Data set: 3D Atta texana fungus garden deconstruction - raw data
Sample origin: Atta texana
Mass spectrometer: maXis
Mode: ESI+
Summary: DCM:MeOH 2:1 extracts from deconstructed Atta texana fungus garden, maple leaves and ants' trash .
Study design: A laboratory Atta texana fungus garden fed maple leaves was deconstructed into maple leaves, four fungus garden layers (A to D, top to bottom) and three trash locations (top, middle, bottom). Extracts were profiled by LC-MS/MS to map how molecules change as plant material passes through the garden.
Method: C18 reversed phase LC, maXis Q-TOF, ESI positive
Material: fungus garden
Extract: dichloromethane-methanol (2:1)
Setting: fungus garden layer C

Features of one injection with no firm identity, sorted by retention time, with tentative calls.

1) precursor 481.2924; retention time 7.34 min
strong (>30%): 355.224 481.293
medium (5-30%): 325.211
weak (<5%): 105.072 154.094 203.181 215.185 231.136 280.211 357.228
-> C28H42NaO5+; most likely C28H42O5 as [M+Na]+. No structure assigned. A better scan would help confirm this. Estimated probability 0.78.
Structure candidates for C28H42O5 [M+Na]+, most likely first: Chaxine B, CC(C)C(C)C=CC(C)C1CCC2C(=CC(=O)OC3(C)CCC(O)CC3=O)C(=O)CCC21C: 0.29; CC(C)C(C)C=CC(C)C1CCC2C(=CC(=O)OC3CCC(C)(O)C(=O)C3)C(=O)CCC21C: 0.04; other: 0.67

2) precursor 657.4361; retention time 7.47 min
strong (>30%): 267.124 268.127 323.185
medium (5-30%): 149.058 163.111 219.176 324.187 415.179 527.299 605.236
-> C39H61O8+; most likely C39H60O8 as [M+H]+. No structure assigned. A better scan would help confirm this. Estimated probability 0.70.
Structure candidates for C39H60O8 [M+H]+, most likely first: CC(C)(C)c1cc(CCC(=O)OCC(CO)(CO)COC(=O)CCc2cc(C(C)(C)C)c(O)c(C(C)(C)C)c2)cc(C(C)(C)C)c1O: 0.24; CC(C)(C)c1cc(CCC(=O)OCC(C)(COC(=O)CCc2cc(C(C)(C)C)c(O)c(C(C)(C)C)c2)C(O)O)cc(C(C)(C)C)c1O: 0.03; other: 0.73

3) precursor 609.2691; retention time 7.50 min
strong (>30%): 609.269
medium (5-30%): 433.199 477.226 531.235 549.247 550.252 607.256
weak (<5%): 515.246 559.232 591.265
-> Main product ions: 559.232 C34H31N4O4+, 549.247 C33H33N4O4+, 515.246 C33H31N4O2+. Tentative composition C35H37N4O6+. Estimated probability 0.59.

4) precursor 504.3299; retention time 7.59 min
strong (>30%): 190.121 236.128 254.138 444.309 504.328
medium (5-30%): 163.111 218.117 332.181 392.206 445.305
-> Fragment formulas: 254.138 C13H20NO4+, 236.128 C13H18NO3+, 163.111 C11H15O+. Tentative composition C27H47NNaO6+. Estimated probability 0.61.

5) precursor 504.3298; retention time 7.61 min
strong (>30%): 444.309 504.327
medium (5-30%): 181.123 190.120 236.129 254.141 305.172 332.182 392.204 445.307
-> Assigned ions: 392.204 C19H31NNaO6+, 332.182 C17H27NNaO4+, 236.129 C13H18NO3+. Tentative composition C27H47NNaO6+. Estimated probability 0.61.

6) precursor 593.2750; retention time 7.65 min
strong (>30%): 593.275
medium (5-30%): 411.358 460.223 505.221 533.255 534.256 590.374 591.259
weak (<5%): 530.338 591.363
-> Fragments: 533.255 C33H33N4O3+, 505.221 C31H29N4O3+, 460.223 C27H30N3O4+. Tentative composition C35H37N4O5+. Estimated probability 0.60.

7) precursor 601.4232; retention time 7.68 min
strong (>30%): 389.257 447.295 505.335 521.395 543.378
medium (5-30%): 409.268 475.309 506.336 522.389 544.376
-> Tentative composition C40H57O4+. A better scan would help confirm this.

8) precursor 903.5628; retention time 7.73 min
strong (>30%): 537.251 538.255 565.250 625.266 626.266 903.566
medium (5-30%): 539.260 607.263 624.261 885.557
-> Tentatively C=Cc1c(C)c2cc3nc(c4c5nc(cc6[nH]c(cc1[nH]2)c(C)c6CC)C(C)=C5C(=O)OC4(O)C(=O)OC)C(CCC(=O)OCC=C(C)CCCC(C)CCCC(C)CCCC(C)C)C3C or a related isomer (C55H74N4O7, [M+H]+). A better scan would help confirm this. Estimated probability 0.57.
Structure candidates for C55H74N4O7 [M+H]+, most likely first: C=Cc1c(C)c2cc3nc(c4c5nc(cc6[nH]c(cc1[nH]2)c(C)c6CC)C(C)=C5C(=O)OC4(O)C(=O)OC)C(CCC(=O)OCC=C(C)CCCC(C)CCCC(C)CCCC(C)C)C3C: 0.57; other: 0.43

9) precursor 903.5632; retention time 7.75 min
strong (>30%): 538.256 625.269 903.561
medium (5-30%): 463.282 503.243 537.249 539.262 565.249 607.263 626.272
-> Tentative composition C55H75N4O7+. A better scan would help confirm this.

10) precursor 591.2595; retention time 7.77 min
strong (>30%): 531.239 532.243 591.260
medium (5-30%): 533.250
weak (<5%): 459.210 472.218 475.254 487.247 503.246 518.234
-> Tentative composition C35H35N4O5+. A better scan would help confirm this. Estimated probability 0.77.

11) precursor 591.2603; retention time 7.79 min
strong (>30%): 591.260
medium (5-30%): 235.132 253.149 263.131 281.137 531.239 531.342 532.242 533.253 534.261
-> Tentative composition C35H35N4O5+. A better scan would help confirm this. Estimated probability 0.78.

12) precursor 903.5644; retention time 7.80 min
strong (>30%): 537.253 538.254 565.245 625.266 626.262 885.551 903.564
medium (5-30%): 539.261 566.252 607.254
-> Tentatively C=Cc1c(C)c2cc3nc(c4c5nc(cc6[nH]c(cc1[nH]2)c(C)c6CC)C(C)=C5C(=O)OC4(O)C(=O)OC)C(CCC(=O)OCC=C(C)CCCC(C)CCCC(C)CCCC(C)C)C3C or a related isomer (C55H74N4O7, [M+H]+). A better scan would help confirm this. Estimated probability 0.52.
Structure candidates for C55H74N4O7 [M+H]+, most likely first: C=Cc1c(C)c2cc3nc(c4c5nc(cc6[nH]c(cc1[nH]2)c(C)c6CC)C(C)=C5C(=O)OC4(O)C(=O)OC)C(CCC(=O)OCC=C(C)CCCC(C)CCCC(C)CCCC(C)C)C3C: 0.52; other: 0.48

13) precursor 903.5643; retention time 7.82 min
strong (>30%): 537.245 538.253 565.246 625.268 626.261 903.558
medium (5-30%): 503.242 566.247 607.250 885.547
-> Tentatively C=Cc1c(C)c2cc3nc(c4c5nc(cc6[nH]c(cc1[nH]2)c(C)c6CC)C(C)=C5C(=O)OC4(O)C(=O)OC)C(CCC(=O)OCC=C(C)CCCC(C)CCCC(C)CCCC(C)C)C3C or a related isomer (C55H74N4O7, [M+H]+). A better scan would help confirm this. Estimated probability 0.53.
Structure candidates for C55H74N4O7 [M+H]+, most likely first: C=Cc1c(C)c2cc3nc(c4c5nc(cc6[nH]c(cc1[nH]2)c(C)c6CC)C(C)=C5C(=O)OC4(O)C(=O)OC)C(CCC(=O)OCC=C(C)CCCC(C)CCCC(C)CCCC(C)C)C3C: 0.53; other: 0.47

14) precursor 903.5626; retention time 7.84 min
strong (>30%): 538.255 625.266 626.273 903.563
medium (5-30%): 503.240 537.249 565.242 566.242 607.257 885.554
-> Tentative composition C55H75N4O7+. This spectrum alone may not be enough to confirm it. Estimated probability 0.65.
Structure candidates for C55H74N4O7 [M+H]+, most likely first: C=Cc1c(C)c2cc3nc(c4c5nc(cc6[nH]c(cc1[nH]2)c(C)c6CC)C(C)=C5C(=O)OC4(O)C(=O)OC)C(CCC(=O)OCC=C(C)CCCC(C)CCCC(C)CCCC(C)C)C3C: 0.11; other: 0.89

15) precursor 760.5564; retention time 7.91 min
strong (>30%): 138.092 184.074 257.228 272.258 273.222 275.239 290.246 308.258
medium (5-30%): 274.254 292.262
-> Low-mass fragments fit 138.092 C8H12NO+.

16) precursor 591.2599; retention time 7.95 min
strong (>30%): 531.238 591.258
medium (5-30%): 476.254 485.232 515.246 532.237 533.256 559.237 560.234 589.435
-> Peaks explained: 533.256 C33H33N4O3+, 531.238 C33H31N4O3+, 515.246 C33H31N4O2+. C35H35N4O5+; most likely C35H34N4O5 as [M+H]+. No structure assigned. Class: Tetrapyrroles and derivatives. Estimated probability 0.72.

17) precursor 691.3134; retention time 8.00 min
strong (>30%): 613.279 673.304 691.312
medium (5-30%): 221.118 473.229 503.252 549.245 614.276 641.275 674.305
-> Peaks explained: 673.304 C40H41N4O6+, 641.275 C39H37N4O5+, 613.279 C38H37N4O4+. Tentative composition C40H43N4O7+. Estimated probability 0.57.

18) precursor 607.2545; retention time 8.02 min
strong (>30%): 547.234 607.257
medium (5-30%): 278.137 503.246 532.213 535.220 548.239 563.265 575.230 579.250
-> Peaks explained: 575.230 C34H31N4O5+, 547.234 C33H31N4O4+. Tentative composition C35H35N4O6+. Estimated probability 0.70.

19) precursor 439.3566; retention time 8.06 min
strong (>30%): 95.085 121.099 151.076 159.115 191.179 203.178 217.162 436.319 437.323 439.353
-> Low-mass fragments fit 95.085 C7H11+.

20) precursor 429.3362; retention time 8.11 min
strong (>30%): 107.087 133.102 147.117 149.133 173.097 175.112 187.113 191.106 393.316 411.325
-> Fragment formulas: 411.325 C28H43O2+, 393.316 C28H41O+, 191.106 C12H15O2+, 175.112 C12H15O+, 173.097 C12H13O+, 133.102 C10H13+. C28H45O3+; most likely C28H44O3 as [M+H]+. No structure assigned. Estimated probability 0.77.
Structure candidates for C28H44O3 [M+H]+, most likely first: Ergosterol peroxide, CC(C)C(C)C=CC(C)C1CCC2C1(C)CCC1C23C=CC2(CC(O)CCC12C)OO3: 0.31; CC(C)CC=CC(C)C1CCC2C1(C)CCC1C23C=CC2(CC(C)(O)CCC12C)OO3: 0.09; CC(C)C(C)C=CC(C)C1CCC2(C)C1CCC1C3(C)CCC(O)CC34C=CC12OO4: 0.04; other: 0.56

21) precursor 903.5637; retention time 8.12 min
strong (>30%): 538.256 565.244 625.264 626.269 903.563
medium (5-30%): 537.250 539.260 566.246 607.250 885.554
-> C55H75N4O7+; most likely C55H74N4O7 as [M+H]+. No structure assigned. A better scan would help confirm this. Estimated probability 0.74.

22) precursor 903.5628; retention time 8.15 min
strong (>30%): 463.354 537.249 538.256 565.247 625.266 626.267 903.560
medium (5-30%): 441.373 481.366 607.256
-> Peaks explained: 625.266 C35H37N4O7+, 537.249 C32H33N4O4+, 441.373 C30H49O2+. C55H75N4O7+; most likely C55H74N4O7 as [M+H]+. No structure assigned. Estimated probability 0.79.
Structure candidates for C55H74N4O7 [M+H]+, most likely first: CCC1=C(C)C2=NC1=CC1=C(C)C3=C(O)C(O)(C(=O)OC)C(=C4NC(=CC5=NC(=C2)C(C(C)=O)=C5C)C(C)C4CCC(=O)OCC=C(C)CCCC(C)CCCC(C)CCCC(C)C)C3=N1: 0.07; CCC1=C(C)C2=NC1=CC1=NC3=C(C4=NC(=CC5=NC(=C2)C(CC)=C5C)C(C)C4CCC(=O)OCC=C(C)CCCC(C)CCCC(C)CCCC(C)C)C(O)(C(=O)OC)OC(=O)C3=C1C (in silico): 0.04; other: 0.89

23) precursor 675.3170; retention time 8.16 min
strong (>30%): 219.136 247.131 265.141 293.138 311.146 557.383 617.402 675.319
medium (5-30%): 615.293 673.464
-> Tentative composition C40H43N4O6+. A better scan would help confirm this. Estimated probability 0.78.

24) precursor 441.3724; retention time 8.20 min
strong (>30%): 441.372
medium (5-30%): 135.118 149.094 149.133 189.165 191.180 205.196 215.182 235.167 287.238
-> The ion is C30H49O2+. A better scan would help confirm this.

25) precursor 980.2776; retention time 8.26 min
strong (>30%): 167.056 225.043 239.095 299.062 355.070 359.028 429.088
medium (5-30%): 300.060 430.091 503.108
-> Reads as siloxane background ion. Estimated probability 0.95.

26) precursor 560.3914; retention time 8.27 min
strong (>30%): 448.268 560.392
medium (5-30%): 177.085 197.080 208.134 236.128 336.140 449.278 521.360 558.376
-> C31H55NNaO6+; most likely C31H55NO6 as [M+Na]+. No structure assigned. A better scan would help confirm this. Estimated probability 0.78.

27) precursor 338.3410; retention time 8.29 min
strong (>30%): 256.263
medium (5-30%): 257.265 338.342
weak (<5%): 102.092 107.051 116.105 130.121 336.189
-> C22H44NO+; most likely C22H43NO as [M+H]+. No structure assigned. A better scan would help confirm this. Estimated probability 0.90.

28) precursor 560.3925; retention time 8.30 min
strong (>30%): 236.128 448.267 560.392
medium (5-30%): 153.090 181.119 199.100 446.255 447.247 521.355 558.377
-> C31H55NNaO6+; most likely C31H55NO6 as [M+Na]+. No structure assigned. A better scan would help confirm this. Estimated probability 0.78.

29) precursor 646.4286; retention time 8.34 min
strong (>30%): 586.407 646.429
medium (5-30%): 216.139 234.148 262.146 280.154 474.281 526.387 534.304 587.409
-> Fragments: 474.281 C25H41NNaO6+, 280.154 C15H22NO4+, 234.148 C14H20NO2+. Tentative composition C35H61NNaO8+. Estimated probability 0.69.

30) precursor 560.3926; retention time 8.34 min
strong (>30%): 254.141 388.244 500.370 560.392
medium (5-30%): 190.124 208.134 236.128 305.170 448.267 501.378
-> Peaks explained: 500.370 C29H51NNaO4+, 448.267 C23H39NNaO6+, 388.244 C21H35NNaO4+, 236.128 C13H18NO3+. C31H55NNaO6+; most likely C31H55NO6 as [M+Na]+. No structure assigned. Estimated probability 0.84.

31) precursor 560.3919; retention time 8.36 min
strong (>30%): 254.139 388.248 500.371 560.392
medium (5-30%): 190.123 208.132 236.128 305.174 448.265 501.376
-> Fragment formulas: 448.265 C23H39NNaO6+, 254.139 C13H20NO4+, 236.128 C13H18NO3+, 208.132 C12H18NO2+. C31H55NNaO6+; most likely C31H55NO6 as [M+Na]+. No structure assigned. Estimated probability 0.84.

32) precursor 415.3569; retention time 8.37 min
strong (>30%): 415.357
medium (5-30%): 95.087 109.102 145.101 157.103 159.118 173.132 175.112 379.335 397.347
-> Assigned ions: 397.347 C28H45O+, 175.112 C12H15O+, 159.118 C12H15+. C28H47O2+; most likely C28H46O2 as [M+H]+. No structure assigned. Estimated probability 0.84.
Structure candidates for C28H46O2 [M+H]+, most likely first: CC(C)C(C)CCC(C)C1CCC2C3C(C=O)=C4CC(O)CCC4(C)C3CCC12C: 0.17; 7-Ketocampesterol, CC(C)C(C)CCC(C)C1CCC2C3C(=O)C=C4CC(O)CCC4(C)C3CCC12C: 0.12; CCC(CCCC1CCC2C3C(=O)C=C4CC(O)CCC4(C)C3CCC12C)C(C)C: 0.03; other: 0.68

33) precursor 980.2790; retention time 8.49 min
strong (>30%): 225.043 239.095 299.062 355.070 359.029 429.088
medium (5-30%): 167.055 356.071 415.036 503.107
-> Reads as siloxane background ion. Estimated probability 0.95.

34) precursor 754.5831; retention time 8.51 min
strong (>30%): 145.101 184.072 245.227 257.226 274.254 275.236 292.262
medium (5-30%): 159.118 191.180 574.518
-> Precursor loses C6H12O6 to 574.518. Low-mass fragments fit 145.101 C11H13+.
